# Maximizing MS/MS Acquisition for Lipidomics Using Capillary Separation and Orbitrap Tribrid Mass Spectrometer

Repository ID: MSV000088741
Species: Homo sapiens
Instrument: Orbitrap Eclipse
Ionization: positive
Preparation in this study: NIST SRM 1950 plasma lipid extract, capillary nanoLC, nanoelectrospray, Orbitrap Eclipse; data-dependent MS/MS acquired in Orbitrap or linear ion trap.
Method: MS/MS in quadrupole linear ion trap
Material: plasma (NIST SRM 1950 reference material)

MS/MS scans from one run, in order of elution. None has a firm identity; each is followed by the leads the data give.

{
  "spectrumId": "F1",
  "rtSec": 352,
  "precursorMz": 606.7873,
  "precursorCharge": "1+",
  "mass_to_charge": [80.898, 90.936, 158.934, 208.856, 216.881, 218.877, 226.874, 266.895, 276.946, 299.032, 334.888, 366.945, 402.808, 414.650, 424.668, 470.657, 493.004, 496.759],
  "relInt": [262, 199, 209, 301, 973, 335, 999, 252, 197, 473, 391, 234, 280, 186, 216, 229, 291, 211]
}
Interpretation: Likely inorganic or metal-containing ion. Confidence 0.65.

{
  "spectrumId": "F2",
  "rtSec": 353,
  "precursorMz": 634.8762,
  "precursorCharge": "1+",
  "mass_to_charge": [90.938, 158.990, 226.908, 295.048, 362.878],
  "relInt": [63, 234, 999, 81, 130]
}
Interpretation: Likely inorganic or metal-containing ion. Confidence 0.65.

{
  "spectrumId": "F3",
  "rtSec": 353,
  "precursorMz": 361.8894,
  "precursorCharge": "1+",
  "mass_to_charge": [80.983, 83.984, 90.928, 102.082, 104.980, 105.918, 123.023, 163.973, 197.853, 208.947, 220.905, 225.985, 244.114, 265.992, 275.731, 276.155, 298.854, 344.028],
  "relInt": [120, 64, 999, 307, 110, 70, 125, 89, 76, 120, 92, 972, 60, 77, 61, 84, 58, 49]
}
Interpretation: Likely inorganic or metal-containing ion. Confidence 0.65.

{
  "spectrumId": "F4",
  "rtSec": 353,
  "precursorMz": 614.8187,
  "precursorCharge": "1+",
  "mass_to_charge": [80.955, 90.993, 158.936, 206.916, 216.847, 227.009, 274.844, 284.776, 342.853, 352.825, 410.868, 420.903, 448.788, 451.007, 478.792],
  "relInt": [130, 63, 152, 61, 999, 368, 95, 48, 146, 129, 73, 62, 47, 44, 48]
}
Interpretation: Likely inorganic or metal-containing ion. Confidence 0.65.

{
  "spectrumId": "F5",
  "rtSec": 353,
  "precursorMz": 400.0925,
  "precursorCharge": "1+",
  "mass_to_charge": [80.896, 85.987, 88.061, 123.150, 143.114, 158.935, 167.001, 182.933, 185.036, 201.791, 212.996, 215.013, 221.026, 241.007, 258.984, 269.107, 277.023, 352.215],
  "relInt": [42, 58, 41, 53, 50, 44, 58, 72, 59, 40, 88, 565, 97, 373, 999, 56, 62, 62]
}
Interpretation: No confident formula. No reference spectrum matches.

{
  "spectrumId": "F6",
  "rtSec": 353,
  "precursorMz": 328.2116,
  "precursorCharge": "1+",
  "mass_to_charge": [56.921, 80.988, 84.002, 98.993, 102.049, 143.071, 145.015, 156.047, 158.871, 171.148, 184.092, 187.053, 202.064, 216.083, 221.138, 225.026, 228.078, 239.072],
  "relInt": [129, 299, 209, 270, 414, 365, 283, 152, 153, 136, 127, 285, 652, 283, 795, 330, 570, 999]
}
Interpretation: Ion formula probably C17H30NO5+. Much of the strong signal is not assigned to this ion.

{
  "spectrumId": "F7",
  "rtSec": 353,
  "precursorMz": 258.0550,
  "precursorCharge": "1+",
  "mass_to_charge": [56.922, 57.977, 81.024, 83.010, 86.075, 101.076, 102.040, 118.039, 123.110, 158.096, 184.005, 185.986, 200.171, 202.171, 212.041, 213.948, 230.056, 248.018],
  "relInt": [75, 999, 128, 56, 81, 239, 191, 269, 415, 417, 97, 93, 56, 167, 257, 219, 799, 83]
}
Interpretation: No confident formula. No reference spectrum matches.

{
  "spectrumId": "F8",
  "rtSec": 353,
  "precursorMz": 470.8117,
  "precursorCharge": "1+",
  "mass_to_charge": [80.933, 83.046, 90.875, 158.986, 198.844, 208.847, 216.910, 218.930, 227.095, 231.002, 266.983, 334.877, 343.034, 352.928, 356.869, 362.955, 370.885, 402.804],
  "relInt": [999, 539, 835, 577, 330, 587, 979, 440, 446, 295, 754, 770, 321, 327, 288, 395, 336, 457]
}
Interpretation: Likely inorganic or metal-containing ion. Confidence 0.65.

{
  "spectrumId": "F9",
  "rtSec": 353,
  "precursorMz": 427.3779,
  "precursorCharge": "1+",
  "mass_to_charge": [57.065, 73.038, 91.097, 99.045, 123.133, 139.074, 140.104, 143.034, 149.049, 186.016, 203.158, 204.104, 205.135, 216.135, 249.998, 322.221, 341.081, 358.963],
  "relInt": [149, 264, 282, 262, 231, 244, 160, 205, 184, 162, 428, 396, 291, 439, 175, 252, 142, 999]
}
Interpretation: The ion is C26H51O4+. A better scan would help confirm this. Much of the strong signal is not assigned to this ion.

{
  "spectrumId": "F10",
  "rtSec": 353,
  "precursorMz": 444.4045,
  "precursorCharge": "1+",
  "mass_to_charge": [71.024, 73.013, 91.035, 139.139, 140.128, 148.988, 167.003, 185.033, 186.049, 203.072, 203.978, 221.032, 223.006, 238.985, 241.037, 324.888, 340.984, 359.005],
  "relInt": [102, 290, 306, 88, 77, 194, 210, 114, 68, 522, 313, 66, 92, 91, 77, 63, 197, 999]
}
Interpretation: Ion formula probably C26H54NO4+. Much of the strong signal is not assigned to this ion.

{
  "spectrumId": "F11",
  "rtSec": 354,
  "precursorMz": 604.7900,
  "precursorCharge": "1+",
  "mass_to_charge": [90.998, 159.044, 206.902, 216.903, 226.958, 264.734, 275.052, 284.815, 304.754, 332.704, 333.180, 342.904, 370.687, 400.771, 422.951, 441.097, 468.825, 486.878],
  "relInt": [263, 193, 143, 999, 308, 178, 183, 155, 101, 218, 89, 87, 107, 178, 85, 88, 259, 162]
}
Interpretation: Likely inorganic or metal-containing ion. Confidence 0.65.

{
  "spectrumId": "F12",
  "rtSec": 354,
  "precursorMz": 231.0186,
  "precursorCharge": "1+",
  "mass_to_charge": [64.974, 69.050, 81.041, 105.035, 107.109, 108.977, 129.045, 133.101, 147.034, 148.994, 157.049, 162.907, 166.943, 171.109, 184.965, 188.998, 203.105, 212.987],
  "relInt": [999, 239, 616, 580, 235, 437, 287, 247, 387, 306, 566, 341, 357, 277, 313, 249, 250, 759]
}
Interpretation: No confident formula. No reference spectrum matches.

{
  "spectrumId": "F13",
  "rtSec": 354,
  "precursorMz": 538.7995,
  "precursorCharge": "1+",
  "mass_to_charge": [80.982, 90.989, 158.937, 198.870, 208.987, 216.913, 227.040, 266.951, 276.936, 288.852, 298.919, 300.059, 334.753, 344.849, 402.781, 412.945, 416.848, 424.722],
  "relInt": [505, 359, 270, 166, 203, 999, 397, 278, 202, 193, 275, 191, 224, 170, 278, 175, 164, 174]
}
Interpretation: Likely inorganic or metal-containing ion. Confidence 0.65.

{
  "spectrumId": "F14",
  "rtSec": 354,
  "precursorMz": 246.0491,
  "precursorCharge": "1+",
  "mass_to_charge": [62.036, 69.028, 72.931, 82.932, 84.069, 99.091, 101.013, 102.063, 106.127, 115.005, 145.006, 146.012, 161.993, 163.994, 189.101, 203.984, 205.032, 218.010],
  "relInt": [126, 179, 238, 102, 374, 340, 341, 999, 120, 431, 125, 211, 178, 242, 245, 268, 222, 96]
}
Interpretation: No confident formula. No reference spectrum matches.

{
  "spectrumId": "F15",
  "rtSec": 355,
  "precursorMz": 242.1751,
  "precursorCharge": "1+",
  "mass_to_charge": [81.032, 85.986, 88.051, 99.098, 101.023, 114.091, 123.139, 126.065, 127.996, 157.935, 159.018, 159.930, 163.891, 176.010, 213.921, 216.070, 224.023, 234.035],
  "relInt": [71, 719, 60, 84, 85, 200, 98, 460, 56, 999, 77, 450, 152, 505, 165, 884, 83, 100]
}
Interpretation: Ion formula probably C13H24NO3+. Much of the strong signal is not assigned to this ion.

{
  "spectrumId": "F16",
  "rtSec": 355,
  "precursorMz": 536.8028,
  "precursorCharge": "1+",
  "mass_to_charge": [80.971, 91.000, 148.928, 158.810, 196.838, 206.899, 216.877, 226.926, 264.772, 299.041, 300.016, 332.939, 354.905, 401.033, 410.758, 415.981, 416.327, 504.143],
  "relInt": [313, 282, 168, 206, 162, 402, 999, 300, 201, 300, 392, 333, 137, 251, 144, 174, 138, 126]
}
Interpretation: Likely inorganic or metal-containing ion. Confidence 0.65.

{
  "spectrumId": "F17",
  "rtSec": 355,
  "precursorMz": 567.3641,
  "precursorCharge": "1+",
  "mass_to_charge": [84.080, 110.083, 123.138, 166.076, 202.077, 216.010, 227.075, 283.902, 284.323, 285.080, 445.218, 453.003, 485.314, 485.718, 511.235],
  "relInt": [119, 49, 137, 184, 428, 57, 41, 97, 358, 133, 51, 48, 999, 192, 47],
  "ion": ["C5H10N+", "", "", "", "C16H10+•", "", "C7H15O8+", "", "", "", "", "", "C29H43NO5+•", "", ""]
}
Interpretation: Ion formula probably C30H51N2O8+. This ion alone may not settle the call. Confidence 0.55.

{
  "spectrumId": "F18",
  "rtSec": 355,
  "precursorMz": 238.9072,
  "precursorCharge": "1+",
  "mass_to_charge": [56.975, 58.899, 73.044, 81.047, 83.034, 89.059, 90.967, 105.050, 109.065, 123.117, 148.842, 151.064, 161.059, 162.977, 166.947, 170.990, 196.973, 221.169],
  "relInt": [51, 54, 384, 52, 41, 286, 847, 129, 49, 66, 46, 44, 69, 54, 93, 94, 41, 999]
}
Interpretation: No confident formula. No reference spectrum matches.

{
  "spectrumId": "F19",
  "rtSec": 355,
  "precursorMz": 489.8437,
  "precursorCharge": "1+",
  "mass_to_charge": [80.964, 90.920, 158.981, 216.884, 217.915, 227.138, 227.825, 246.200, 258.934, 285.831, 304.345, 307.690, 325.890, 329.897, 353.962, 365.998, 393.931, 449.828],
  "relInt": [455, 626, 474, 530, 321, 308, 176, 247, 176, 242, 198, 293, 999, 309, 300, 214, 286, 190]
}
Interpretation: Likely inorganic or metal-containing ion. Confidence 0.65.

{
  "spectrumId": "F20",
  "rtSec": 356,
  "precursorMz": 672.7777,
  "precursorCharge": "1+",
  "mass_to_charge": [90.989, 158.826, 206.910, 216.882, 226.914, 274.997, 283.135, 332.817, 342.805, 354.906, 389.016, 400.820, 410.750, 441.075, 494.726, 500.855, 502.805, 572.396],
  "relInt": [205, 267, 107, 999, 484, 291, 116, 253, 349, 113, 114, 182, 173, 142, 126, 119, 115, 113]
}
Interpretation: Likely inorganic or metal-containing ion. Confidence 0.65.

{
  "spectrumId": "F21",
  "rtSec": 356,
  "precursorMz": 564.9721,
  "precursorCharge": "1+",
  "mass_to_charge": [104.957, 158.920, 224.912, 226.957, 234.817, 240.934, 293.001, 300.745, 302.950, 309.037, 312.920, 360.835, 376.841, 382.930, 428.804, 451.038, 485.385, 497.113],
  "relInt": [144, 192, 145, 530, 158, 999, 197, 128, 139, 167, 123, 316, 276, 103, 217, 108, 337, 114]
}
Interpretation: Likely inorganic or metal-containing ion. Confidence 0.65.

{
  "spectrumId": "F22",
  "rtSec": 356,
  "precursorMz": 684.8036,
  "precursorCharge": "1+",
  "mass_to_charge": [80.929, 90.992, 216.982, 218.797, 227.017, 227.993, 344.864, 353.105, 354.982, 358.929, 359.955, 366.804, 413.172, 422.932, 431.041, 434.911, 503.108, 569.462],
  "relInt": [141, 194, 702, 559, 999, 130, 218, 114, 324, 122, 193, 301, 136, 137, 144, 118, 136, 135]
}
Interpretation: Likely inorganic or metal-containing ion. Confidence 0.65.

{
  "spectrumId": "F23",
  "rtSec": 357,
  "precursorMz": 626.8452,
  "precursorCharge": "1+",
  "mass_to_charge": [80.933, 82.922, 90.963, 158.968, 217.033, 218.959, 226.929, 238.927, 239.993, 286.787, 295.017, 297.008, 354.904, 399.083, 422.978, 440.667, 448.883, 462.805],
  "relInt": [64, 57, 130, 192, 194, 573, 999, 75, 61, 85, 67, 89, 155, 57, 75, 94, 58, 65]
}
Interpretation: Likely inorganic or metal-containing ion. Confidence 0.65.

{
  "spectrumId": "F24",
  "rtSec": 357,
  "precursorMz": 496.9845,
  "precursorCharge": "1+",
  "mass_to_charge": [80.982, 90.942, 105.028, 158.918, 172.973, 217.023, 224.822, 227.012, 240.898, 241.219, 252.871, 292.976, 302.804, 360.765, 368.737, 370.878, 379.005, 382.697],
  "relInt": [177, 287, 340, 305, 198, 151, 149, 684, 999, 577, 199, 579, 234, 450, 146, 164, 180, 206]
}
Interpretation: Likely inorganic or metal-containing ion. Confidence 0.65.

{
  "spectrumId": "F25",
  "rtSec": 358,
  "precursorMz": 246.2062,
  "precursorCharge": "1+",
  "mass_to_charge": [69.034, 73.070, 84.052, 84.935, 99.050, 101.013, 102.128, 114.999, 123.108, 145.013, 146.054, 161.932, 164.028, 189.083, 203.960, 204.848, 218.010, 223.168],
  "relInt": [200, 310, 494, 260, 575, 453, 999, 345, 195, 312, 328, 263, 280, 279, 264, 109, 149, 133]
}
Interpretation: Ion formula probably C13H28NO3+. Much of the strong signal is not assigned to this ion.
